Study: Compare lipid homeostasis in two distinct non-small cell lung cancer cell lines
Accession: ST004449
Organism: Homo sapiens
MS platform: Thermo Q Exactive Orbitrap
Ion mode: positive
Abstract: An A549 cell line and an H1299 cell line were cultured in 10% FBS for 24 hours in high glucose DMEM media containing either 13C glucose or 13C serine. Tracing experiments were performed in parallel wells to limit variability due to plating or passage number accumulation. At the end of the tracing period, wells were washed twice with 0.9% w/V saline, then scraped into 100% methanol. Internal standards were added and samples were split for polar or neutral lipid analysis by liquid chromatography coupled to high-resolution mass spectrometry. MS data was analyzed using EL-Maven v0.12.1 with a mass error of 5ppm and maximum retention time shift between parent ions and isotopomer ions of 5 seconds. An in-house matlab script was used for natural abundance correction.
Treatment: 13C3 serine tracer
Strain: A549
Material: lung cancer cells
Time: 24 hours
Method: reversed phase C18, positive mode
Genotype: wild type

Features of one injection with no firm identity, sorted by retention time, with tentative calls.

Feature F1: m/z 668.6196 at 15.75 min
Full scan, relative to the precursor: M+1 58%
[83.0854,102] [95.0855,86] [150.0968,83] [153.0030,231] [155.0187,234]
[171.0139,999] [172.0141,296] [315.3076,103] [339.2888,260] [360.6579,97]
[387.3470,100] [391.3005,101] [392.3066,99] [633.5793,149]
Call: The ion is C41H82NO5+. A better scan would help confirm this. Much of the strong signal is not assigned to this ion.

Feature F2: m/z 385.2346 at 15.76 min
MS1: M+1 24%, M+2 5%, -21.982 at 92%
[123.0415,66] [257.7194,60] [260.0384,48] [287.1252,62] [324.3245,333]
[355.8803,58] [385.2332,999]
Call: Tentative composition C22H34NaO4+.

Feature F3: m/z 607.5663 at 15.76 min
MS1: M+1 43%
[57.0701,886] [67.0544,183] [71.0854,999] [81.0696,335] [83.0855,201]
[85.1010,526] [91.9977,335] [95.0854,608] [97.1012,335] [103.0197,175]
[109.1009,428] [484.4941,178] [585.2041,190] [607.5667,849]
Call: Likely formula C39H76O5 ([M+H-H2O]+, ion C39H75O4+). Confidence 0.84.
Peak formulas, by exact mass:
- m/z 57.0701 C4H9+
- m/z 67.0544 C5H7+
- m/z 71.0854 C5H11+
- m/z 81.0696 C6H9+
- m/z 83.0855 C6H11+
- m/z 85.1010 C6H13+
- m/z 95.0854 C7H11+
- m/z 97.1012 C7H13+
- m/z 109.1009 C8H13+
- m/z 607.5667 C39H75O4+ (precursor)

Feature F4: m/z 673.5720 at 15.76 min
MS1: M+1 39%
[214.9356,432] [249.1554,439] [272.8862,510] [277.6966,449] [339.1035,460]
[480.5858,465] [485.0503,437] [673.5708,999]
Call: The ion is C41H78NaO5+. This ion alone may not settle the call. Much of the strong signal is not assigned to this ion.

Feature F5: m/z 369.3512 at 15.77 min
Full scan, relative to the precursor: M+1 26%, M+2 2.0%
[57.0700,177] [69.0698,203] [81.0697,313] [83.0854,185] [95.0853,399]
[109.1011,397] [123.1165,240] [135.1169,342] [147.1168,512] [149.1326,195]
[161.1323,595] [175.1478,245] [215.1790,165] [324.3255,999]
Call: Small ions: 161.1323 C12H17+, 149.1326 C11H17+, 147.1168 C11H15+, 135.1169 C10H15+, 123.1165 C9H15+, 109.1011 C8H13+, 95.0853 C7H11+, 83.0854 C6H11+, 81.0697 C6H9+, 69.0698 C5H9+, 57.0700 C4H9+. No formula scored well. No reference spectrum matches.

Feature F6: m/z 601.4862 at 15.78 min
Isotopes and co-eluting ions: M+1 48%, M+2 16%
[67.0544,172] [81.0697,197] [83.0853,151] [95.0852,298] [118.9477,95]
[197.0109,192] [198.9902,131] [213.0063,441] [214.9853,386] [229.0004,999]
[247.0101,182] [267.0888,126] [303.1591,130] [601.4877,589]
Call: Small ions: 95.0852 C7H11+, 83.0853 C6H11+, 81.0697 C6H9+, 67.0544 C5H7+. No formula scored well. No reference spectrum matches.

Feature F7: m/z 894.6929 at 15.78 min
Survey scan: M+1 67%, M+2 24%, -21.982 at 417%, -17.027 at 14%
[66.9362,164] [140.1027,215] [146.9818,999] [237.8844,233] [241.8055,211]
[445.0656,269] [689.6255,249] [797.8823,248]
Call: Tentative composition C50H98NNaO8P+. A better scan would help confirm this.

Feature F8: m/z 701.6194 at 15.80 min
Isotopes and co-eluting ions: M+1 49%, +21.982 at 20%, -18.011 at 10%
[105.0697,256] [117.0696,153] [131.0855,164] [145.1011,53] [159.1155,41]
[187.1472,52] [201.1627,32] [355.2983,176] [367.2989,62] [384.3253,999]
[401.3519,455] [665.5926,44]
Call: Tentative composition C44H81N2O4+. Confidence 0.67.
Peak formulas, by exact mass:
- m/z 105.0697 C8H9+
- m/z 117.0696 C9H9+
- m/z 131.0855 C10H11+
- m/z 145.1011 C11H13+
- m/z 187.1472 C14H19+
- m/z 355.2983 C25H39O+
- m/z 367.2989 C26H39O+
- m/z 384.3253 C26H42NO+
- m/z 401.3519 C26H45N2O+
Ranked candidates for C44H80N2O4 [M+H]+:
- CCCCCCC(O)CCCCCCCCCCC(=O)NCc1cccc(CNC(=O)CCCCCCCCCCC(O)CCCCCC)c1 0.47
- other 0.53

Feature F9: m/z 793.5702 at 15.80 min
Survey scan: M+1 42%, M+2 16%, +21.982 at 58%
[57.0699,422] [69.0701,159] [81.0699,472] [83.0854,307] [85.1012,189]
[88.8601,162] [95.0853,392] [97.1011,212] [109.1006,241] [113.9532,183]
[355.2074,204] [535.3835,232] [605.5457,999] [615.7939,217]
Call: Small ions: 109.1006 C8H13+, 97.1011 C7H13+, 95.0853 C7H11+, 85.1012 C6H13+, 83.0854 C6H11+, 81.0699 C6H9+, 69.0701 C5H9+, 57.0699 C4H9+. No formula scored well. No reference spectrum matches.

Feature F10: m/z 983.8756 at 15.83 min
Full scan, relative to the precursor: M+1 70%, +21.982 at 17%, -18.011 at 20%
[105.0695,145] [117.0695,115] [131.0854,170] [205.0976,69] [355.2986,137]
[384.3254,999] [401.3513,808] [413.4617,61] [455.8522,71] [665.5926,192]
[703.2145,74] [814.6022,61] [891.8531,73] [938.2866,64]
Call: Small ions: 131.0854 C10H11+, 117.0695 C9H9+, 105.0695 C8H9+. No formula scored well. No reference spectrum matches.

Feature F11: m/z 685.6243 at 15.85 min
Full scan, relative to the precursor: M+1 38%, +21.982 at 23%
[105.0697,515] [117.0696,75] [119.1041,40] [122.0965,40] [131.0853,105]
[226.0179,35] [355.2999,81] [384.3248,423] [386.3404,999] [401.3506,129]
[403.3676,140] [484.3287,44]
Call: Tentative composition C44H81N2O3+. Confidence 0.67.
Peak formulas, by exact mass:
- m/z 105.0697 C8H9+
- m/z 117.0696 C9H9+
- m/z 131.0853 C10H11+
- m/z 355.2999 C25H39O+
- m/z 384.3248 C26H42NO+
- m/z 386.3404 C26H44NO+
- m/z 401.3506 C26H45N2O+
- m/z 403.3676 C26H47N2O+
Ranked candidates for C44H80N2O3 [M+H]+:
- CCCCCCCCCCCCCCCCCC(=O)NCc1cccc(CNC(=O)CCCCCCCCCCC(O)CCCCCC)c1 0.15
- CCCCCCCCCCCCCCCCCC(=O)NCc1ccc(CNC(=O)CCCCCCCCCCC(O)CCCCCC)cc1 (in silico) 0.04
- other 0.81

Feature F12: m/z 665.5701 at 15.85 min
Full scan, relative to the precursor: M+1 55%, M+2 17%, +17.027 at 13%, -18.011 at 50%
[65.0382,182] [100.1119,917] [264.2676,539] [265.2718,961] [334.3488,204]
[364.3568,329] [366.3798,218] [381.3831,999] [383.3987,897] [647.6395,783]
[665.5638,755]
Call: Small ions: 100.1119 C6H14N+, 65.0382 C5H5+. No formula scored well. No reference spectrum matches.

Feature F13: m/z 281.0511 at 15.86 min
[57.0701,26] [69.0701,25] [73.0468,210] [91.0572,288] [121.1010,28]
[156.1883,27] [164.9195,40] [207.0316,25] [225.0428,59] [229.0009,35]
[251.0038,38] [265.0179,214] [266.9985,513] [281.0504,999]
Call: Likely siloxane background ion. Confidence 0.95.

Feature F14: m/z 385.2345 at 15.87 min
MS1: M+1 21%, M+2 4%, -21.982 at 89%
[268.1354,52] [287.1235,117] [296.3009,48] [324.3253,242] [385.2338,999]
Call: Tentative composition C22H34NaO4+.

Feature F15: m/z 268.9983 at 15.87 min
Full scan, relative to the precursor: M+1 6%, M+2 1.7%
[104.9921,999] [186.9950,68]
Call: Probably not a sample metabolite as such: salt cluster ion, C6H9O6Na4+. Confidence 0.97.

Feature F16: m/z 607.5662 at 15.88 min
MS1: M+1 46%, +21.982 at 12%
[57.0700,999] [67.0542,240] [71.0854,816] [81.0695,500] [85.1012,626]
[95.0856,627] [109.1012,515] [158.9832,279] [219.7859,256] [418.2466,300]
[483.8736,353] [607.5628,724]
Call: Likely formula C39H76O5 ([M+H-H2O]+, ion C39H75O4+). Class: Glycerolipids. Confidence 0.83.
Peak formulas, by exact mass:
- m/z 57.0700 C4H9+
- m/z 67.0542 C5H7+
- m/z 71.0854 C5H11+
- m/z 81.0695 C6H9+
- m/z 85.1012 C6H13+
- m/z 95.0856 C7H11+
- m/z 109.1012 C8H13+
- m/z 607.5628 C39H75O4+ (precursor)

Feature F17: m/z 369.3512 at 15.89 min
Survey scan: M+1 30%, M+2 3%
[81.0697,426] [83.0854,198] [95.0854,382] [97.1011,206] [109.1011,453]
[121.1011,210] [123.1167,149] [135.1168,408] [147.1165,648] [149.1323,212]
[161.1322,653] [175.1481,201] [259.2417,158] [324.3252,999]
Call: Small ions: 161.1322 C12H17+, 149.1323 C11H17+, 147.1165 C11H15+, 135.1168 C10H15+, 123.1167 C9H15+, 121.1011 C9H13+, 109.1011 C8H13+, 97.1011 C7H13+, 95.0854 C7H11+, 83.0854 C6H11+, 81.0697 C6H9+. No formula scored well. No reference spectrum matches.

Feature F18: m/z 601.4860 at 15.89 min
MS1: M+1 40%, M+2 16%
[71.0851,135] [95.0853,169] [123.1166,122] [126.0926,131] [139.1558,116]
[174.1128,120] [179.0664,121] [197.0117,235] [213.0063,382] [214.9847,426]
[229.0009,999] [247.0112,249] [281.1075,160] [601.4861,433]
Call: Small ions: 174.1128 C8H16NO3+, 123.1166 C9H15+, 95.0853 C7H11+, 71.0851 C5H11+. No formula scored well. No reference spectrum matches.

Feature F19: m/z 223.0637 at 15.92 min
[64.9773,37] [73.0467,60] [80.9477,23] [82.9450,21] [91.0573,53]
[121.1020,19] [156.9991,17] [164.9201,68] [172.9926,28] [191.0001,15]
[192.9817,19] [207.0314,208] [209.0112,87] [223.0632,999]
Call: Likely siloxane background ion. Confidence 0.95.

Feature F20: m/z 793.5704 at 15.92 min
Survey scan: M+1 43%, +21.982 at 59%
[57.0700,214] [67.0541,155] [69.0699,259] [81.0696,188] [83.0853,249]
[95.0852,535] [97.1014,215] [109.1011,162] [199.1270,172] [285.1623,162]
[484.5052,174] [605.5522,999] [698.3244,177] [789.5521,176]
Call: Small ions: 109.1011 C8H13+, 97.1014 C7H13+, 95.0852 C7H11+, 83.0853 C6H11+, 81.0696 C6H9+, 69.0699 C5H9+, 67.0541 C5H7+, 57.0700 C4H9+. No formula scored well. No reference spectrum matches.

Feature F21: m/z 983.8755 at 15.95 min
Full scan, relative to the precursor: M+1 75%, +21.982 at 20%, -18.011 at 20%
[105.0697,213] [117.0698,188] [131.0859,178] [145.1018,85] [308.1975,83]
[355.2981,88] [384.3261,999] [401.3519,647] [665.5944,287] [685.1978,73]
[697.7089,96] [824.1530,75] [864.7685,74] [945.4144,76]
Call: Small ions: 131.0859 C10H11+, 117.0698 C9H9+, 105.0697 C8H9+. No formula scored well. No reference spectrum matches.

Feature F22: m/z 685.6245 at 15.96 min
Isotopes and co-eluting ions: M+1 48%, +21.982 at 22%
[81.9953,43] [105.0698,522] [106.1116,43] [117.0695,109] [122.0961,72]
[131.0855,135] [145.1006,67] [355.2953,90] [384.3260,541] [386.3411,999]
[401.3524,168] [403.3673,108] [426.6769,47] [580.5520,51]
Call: Tentative composition C44H81N2O3+. Confidence 0.67.
Peak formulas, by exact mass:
- m/z 105.0698 C8H9+
- m/z 117.0695 C9H9+
- m/z 122.0961 C8H12N+
- m/z 131.0855 C10H11+
- m/z 145.1006 C11H13+
- m/z 355.2953 C20H39N2O3+
- m/z 384.3260 C26H42NO+
- m/z 386.3411 C26H44NO+
- m/z 401.3524 C26H45N2O+
- m/z 403.3673 C26H47N2O+
Ranked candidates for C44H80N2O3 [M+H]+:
- CCCCCCCCCCCCCCCCCC(=O)NCc1cccc(CNC(=O)CCCCCCCCCCC(O)CCCCCC)c1 0.15
- CCCCCCCCCCCCCCCCCC(=O)NCc1ccc(CNC(=O)CCCCCCCCCCC(O)CCCCCC)cc1 (in silico) 0.04
- other 0.81

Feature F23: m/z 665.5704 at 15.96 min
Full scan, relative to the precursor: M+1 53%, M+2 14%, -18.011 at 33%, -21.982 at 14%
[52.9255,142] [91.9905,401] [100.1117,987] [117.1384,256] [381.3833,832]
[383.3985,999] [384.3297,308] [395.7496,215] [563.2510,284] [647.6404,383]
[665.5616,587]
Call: Small ions: 117.1384 C6H17N2+, 100.1117 C6H14N+. No formula scored well. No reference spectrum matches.

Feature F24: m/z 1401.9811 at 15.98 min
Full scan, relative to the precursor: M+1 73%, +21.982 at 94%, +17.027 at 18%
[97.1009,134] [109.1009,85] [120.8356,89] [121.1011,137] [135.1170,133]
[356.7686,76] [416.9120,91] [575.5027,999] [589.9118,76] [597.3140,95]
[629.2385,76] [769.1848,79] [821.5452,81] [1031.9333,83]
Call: Tentative composition C77H143O17P2+. A better scan would help confirm this. Much of the strong signal is not assigned to this ion.

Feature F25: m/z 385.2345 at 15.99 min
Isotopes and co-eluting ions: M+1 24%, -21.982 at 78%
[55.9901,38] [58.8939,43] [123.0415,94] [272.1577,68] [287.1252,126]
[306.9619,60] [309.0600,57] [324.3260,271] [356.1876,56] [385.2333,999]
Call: Tentative composition C22H34NaO4+. A better scan would help confirm this.

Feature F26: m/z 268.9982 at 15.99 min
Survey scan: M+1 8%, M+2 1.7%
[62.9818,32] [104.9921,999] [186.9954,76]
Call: Probably not a sample metabolite as such: salt cluster ion, C6H9O6Na4+. Confidence 0.97.

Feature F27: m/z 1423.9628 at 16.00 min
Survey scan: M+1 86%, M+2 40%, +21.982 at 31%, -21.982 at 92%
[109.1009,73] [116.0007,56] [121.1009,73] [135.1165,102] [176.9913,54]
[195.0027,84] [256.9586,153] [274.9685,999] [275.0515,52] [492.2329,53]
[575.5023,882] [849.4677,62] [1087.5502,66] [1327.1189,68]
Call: Tentatively the lipid CL 68:4 (C77H142O17P2, [M+Na]+). Confidence 0.51.
Peak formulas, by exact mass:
- m/z 109.1009 C8H13+
- m/z 121.1009 C9H13+
- m/z 135.1165 C10H15+
- m/z 176.9913 C3H7NaO5P+
- m/z 195.0027 C3H9NaO6P+
- m/z 256.9586 C3H8NaO8P2+
- m/z 274.9685 C3H10NaO9P2+

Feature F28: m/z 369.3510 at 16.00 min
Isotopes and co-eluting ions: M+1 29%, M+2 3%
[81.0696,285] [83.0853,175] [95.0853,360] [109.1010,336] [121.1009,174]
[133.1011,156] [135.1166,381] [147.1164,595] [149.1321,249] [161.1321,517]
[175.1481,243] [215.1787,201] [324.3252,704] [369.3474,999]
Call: Small ions: 161.1321 C12H17+, 149.1321 C11H17+, 147.1164 C11H15+, 135.1166 C10H15+, 133.1011 C10H13+, 121.1009 C9H13+, 109.1010 C8H13+, 95.0853 C7H11+, 83.0853 C6H11+, 81.0696 C6H9+. No formula scored well. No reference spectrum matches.

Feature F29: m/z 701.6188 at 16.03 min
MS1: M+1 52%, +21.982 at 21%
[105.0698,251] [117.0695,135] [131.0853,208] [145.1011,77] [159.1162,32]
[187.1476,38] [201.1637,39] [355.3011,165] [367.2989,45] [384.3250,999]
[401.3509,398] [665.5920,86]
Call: Tentative composition C44H81N2O4+. Confidence 0.67.
Peak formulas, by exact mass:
- m/z 105.0698 C8H9+
- m/z 117.0695 C9H9+
- m/z 131.0853 C10H11+
- m/z 145.1011 C11H13+
- m/z 367.2989 C26H39O+
- m/z 384.3250 C26H42NO+
- m/z 401.3509 C26H45N2O+
Ranked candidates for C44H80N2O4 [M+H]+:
- CCCCCCC(O)CCCCCCCCCCC(=O)NCc1cccc(CNC(=O)CCCCCCCCCCC(O)CCCCCC)c1 0.47
- other 0.53
